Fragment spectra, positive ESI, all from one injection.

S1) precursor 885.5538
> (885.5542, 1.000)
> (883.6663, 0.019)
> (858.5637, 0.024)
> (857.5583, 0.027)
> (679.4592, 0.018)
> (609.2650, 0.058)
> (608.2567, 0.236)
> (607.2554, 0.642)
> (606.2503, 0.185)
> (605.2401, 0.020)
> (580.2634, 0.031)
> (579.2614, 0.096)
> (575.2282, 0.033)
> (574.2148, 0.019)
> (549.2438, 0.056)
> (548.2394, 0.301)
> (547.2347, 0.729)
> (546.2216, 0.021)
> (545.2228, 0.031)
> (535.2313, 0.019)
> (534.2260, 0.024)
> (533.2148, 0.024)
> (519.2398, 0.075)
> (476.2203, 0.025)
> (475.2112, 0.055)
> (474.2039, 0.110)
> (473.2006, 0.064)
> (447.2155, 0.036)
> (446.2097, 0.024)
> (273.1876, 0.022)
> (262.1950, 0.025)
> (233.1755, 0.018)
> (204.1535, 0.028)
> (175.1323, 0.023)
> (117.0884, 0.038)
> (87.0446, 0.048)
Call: C55H73N4O6+; most likely C55H72N4O6 as [M+H]+. No structure assigned. Class: Tetrapyrroles and derivatives. Retention time: 9.4 min.
Ranked candidates for C55H72N4O6 [M+H]+: 30% C=CC1=C(C)C2=NC1=CC1=NC(=C(CC)C1=CO)C=c1[nH]c3c(c1C)C(=O)C(C(=O)OC)C=3C1=NC(=C2)C(C)C1CCC(=O)OCC=C(C)CCCC(C)CCCC(C)CCCC(C)C; 7% C=CC1=C(C)C2=NC1=CC1=NC(=CC3=NC4=C(C5=NC(=C2)C(C)C5CCC(=O)OCC=C(C)CCCC(C)CCCC(C)CCCC(C)C)C(O)(C(=O)OC)C(=O)C4=C3C)C(CC)=C1C; 4% C=CC1=C2C=C3N=C(C=c4[nH]c5c(c4C)C(=O)C(C(=O)OC)C=5C4=NC(=CC(=N2)C1=CO)C(C)C4CCC(=O)OCC=C(C)CCCC(C)CCCC(C)CCCC(C)C)C(CC)=C3C; 59% none of these
Assigned peaks: m/z 87.0446 C4H7O2+; m/z 473.2006 C35H25N2+; m/z 519.2398 C32H31N4O3+; m/z 547.2347 C33H31N4O4+; m/z 575.2282 C34H31N4O5+; m/z 579.2614 C34H35N4O5+; m/z 607.2554 C35H35N4O6+; m/z 885.5542 C55H73N4O6+ (precursor)

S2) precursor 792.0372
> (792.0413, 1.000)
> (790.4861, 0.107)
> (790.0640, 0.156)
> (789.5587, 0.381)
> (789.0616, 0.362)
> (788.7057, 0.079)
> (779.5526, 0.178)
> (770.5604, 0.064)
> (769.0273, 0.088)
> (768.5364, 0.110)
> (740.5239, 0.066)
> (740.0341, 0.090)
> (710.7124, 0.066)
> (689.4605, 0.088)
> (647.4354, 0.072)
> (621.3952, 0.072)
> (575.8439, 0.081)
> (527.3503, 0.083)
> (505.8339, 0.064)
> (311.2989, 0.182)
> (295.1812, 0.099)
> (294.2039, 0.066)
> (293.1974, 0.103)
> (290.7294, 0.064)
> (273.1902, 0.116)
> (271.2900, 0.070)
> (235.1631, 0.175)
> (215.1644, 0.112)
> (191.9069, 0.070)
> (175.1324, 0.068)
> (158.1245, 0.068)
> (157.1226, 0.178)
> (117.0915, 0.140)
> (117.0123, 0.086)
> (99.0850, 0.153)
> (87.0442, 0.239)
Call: Fragments with one fitting formula: 157.1226 C9H17O2+, 117.0915 C6H13O2+, 87.0442 C4H7O2+. Retention time: 9.4 min.

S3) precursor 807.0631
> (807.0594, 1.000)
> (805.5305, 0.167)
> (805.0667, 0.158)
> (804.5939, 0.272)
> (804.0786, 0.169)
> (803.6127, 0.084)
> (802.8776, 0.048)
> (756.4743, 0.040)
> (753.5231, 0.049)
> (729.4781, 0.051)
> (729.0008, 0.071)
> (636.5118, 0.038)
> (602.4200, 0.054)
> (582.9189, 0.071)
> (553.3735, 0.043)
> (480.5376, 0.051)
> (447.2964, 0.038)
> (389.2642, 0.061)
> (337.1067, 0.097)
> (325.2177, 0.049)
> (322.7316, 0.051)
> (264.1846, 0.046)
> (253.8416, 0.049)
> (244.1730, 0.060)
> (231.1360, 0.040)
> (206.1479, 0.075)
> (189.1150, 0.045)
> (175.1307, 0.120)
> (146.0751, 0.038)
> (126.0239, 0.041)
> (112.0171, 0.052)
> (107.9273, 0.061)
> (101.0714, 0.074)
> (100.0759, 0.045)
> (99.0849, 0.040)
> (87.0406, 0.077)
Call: Fragments with one fitting formula: 101.0714 C4H9N2O+, 100.0759 C5H10NO+. Retention time: 9.4 min.

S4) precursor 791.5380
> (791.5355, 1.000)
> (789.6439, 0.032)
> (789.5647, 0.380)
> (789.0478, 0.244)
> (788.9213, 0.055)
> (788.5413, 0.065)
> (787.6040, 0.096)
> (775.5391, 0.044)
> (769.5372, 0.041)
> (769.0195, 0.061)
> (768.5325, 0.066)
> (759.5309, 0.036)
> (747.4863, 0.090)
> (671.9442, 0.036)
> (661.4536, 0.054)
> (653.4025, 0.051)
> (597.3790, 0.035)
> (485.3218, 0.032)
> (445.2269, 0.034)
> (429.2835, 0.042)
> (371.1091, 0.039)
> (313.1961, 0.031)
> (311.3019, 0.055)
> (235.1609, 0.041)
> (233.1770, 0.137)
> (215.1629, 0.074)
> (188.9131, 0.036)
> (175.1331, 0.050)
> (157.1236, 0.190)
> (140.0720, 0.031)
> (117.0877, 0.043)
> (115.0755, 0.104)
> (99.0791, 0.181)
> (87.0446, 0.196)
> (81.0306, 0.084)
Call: Fragments with one fitting formula: 115.0755 C6H11O2+, 87.0446 C4H7O2+. Retention time: 9.4 min.

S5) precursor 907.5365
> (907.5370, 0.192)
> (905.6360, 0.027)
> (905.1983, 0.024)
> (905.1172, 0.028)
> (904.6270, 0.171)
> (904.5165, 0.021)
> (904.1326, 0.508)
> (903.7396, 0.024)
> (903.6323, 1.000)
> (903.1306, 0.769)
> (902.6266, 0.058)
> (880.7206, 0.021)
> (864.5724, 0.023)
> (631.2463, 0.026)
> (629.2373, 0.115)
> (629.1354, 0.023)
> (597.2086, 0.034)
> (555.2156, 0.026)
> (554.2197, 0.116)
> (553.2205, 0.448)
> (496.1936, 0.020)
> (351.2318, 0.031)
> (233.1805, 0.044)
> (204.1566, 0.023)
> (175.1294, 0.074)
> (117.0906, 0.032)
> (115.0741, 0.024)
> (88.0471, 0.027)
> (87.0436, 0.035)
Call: Tentative composition C55H72N4NaO6+. Some main peaks are unassigned, so the spectrum may be mixed. Retention time: 9.4 min.

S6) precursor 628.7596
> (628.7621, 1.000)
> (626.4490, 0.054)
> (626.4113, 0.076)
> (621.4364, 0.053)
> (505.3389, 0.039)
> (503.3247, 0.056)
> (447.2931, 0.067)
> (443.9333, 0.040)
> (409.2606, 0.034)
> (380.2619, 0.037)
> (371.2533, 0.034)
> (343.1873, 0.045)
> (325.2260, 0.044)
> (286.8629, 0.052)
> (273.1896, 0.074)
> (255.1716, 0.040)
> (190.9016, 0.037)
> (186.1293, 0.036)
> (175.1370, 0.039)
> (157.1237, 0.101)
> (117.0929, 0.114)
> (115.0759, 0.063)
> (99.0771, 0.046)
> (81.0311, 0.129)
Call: Reads as inorganic or metal-containing ion. A better scan would help confirm this. Retention time: 9.4 min.

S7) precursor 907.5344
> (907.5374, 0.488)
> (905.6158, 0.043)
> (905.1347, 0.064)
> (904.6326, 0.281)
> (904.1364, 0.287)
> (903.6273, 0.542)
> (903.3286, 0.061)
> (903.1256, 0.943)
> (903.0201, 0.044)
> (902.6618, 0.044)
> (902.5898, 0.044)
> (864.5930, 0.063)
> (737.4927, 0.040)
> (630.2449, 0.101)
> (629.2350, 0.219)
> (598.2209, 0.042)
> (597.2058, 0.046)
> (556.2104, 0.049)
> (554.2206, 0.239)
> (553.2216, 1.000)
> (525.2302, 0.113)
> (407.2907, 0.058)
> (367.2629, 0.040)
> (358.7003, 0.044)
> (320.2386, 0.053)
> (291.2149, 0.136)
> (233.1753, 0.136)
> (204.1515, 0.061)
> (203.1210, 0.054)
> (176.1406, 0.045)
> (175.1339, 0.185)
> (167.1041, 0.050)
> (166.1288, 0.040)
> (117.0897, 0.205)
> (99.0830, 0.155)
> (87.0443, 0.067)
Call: Tentative composition C55H72N4NaO6+. Retention time: 9.5 min.
Ranked candidates for C55H72N4O6 [M+Na]+: 17% Pheophytin-b, C=Cc1c(C)c2cc3nc(c4c5[nH]c(cc6nc(cc1[nH]2)C(C=O)=C6CC)c(C)c5C(=O)C4C(=O)OC)C(CCC(=O)OCC=C(C)CCCC(C)CCCC(C)CCCC(C)C)C3C; 83% none of these
Assigned peaks: m/z 87.0443 C4H7O2+; m/z 167.1041 C8H16NaO2+; m/z 176.1406 C10H19NNa+; m/z 320.2386 C23H30N+; m/z 525.2302 C34H29N4O2+; m/z 554.2206 C36H30N2O4+•; m/z 907.5374 C55H72N4NaO6+ (precursor)

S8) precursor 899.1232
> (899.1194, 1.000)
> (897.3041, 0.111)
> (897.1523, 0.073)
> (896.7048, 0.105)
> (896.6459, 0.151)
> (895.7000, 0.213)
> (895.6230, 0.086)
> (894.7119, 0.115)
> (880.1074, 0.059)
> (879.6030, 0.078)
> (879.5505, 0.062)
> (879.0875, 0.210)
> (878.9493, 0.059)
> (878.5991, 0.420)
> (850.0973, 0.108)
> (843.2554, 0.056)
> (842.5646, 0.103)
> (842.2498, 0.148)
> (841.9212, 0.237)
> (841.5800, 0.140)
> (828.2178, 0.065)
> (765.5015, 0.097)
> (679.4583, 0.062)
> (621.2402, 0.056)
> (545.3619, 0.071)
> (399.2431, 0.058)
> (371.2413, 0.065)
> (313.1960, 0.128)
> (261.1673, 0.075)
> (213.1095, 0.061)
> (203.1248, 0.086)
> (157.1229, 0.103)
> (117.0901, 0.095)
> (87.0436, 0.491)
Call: Fragments with one fitting formula: 157.1229 C9H17O2+, 87.0436 C4H7O2+. Retention time: 9.5 min.

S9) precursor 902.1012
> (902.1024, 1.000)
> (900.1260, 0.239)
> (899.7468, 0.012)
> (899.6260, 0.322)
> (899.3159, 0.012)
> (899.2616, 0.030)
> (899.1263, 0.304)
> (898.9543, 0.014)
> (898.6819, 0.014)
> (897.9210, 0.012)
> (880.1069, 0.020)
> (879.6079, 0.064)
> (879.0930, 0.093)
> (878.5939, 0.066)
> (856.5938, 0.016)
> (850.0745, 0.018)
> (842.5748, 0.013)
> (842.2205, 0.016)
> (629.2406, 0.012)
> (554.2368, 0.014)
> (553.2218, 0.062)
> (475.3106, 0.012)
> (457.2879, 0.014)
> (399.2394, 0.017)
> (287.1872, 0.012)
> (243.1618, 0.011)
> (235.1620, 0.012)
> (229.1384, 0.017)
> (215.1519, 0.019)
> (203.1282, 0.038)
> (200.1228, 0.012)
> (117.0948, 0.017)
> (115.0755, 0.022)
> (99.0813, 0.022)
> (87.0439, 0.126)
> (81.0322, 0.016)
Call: Fragments with one fitting formula: 115.0755 C6H11O2+, 87.0439 C4H7O2+. Retention time: 9.5 min.

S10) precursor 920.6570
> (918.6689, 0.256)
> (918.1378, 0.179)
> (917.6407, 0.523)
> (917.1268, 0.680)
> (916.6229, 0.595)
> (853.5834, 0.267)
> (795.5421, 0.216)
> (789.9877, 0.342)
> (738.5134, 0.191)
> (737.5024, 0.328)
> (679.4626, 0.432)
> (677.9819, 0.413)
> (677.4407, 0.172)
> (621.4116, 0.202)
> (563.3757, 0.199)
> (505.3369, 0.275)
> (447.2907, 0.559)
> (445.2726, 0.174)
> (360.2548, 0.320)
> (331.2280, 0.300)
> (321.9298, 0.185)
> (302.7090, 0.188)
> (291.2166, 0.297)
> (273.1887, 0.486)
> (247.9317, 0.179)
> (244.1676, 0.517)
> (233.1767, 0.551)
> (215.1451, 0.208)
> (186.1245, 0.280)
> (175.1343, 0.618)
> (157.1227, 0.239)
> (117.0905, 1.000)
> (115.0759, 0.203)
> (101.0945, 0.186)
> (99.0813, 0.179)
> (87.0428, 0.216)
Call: Fragments with one fitting formula: 157.1227 C9H17O2+, 115.0759 C6H11O2+. Retention time: 9.5 min.

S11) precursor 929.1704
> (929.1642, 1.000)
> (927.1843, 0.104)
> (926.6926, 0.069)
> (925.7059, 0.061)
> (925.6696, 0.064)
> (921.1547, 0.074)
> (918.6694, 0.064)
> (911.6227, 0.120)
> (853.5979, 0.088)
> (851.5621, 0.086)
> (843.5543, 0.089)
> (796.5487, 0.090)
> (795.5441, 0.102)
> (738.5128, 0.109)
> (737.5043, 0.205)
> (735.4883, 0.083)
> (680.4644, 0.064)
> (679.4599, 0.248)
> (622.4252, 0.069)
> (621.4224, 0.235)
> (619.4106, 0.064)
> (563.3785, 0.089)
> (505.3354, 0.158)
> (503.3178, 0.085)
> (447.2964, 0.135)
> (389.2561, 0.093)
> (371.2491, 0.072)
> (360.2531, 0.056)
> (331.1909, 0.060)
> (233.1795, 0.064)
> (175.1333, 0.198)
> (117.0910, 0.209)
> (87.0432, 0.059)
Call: Fragments with one fitting formula: 117.0910 C6H13O2+, 87.0432 C4H7O2+. Retention time: 9.5 min.

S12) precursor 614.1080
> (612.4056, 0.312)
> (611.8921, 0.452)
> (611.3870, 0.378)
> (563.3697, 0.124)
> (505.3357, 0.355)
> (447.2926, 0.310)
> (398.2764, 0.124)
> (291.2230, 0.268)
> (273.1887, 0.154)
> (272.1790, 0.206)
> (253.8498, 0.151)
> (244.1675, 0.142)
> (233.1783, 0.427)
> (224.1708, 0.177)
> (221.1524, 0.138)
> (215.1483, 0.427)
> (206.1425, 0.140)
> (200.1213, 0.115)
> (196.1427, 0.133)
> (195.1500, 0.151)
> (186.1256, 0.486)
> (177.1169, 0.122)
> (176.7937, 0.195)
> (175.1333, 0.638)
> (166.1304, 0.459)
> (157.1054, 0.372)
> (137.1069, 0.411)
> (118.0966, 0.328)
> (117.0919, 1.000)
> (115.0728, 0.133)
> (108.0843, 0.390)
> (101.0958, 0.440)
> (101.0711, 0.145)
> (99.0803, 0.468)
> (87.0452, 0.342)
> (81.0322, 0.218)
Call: Fragments with one fitting formula: 137.1069 C8H13N2+, 101.0711 C4H9N2O+. Retention time: 9.6 min.

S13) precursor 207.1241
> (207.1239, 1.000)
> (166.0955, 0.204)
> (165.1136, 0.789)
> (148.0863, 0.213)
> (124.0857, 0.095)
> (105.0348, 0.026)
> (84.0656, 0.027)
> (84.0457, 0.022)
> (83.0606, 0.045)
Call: C10H15N4O+; most likely C10H14N4O as [M+H]+. No structure assigned. A better scan would help confirm this. Retention time: 9.6 min.
Assigned peaks: m/z 83.0606 C4H7N2+ loss of C6H8N2O; m/z 148.0863 C8H10N3+ loss of C2H5NO; m/z 165.1136 C8H13N4+ loss of C2H2O; m/z 207.1239 C10H15N4O+ (precursor)

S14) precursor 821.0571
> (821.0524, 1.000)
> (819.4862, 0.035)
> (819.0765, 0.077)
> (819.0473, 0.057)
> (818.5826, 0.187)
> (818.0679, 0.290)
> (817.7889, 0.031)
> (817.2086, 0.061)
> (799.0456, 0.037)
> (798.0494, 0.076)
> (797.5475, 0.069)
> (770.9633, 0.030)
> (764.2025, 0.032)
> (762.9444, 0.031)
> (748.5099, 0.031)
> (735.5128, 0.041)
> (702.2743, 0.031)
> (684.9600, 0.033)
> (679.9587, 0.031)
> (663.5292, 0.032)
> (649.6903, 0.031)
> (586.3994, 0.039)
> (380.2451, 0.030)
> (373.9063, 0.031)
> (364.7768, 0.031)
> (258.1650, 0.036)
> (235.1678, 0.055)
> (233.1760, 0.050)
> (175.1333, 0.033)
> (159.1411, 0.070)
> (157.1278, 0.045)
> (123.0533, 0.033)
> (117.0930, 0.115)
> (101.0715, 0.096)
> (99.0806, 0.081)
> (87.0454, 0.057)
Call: Fragments with one fitting formula: 101.0715 C4H9N2O+, 99.0806 C6H11O+. Retention time: 9.6 min.

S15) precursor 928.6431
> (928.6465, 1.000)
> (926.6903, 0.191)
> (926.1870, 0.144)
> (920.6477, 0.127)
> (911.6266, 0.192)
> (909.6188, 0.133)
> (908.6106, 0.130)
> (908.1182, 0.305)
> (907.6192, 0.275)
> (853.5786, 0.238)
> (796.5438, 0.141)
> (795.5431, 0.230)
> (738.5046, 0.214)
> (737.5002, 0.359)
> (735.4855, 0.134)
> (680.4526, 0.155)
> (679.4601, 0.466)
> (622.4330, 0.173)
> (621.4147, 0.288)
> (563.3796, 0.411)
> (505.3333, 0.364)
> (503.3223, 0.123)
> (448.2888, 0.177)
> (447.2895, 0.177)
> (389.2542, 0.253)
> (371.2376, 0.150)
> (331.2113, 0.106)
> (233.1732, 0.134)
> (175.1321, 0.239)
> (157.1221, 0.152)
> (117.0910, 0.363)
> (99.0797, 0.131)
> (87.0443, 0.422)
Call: Fragments with one fitting formula: 117.0910 C6H13O2+, 87.0443 C4H7O2+. Retention time: 9.6 min.

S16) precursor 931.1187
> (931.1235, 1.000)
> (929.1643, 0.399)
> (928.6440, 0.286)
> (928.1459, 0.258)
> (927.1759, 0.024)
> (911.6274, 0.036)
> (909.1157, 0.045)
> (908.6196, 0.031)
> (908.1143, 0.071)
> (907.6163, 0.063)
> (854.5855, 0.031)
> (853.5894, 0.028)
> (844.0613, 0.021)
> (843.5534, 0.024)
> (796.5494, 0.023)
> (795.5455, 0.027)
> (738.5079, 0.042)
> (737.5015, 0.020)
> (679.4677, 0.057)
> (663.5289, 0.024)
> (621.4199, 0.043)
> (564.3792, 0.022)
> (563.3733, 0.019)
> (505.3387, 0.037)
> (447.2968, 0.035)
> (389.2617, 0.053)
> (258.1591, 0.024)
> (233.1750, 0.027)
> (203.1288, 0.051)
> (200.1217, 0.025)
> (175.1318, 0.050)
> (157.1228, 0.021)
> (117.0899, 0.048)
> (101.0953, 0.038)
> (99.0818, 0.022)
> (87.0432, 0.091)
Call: Fragments with one fitting formula: 157.1228 C9H17O2+, 87.0432 C4H7O2+. Retention time: 9.6 min.

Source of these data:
Species: Homo sapiens
Instrument: maXis
Sample: material: feces
Title: Danone fermentation study
MassIVE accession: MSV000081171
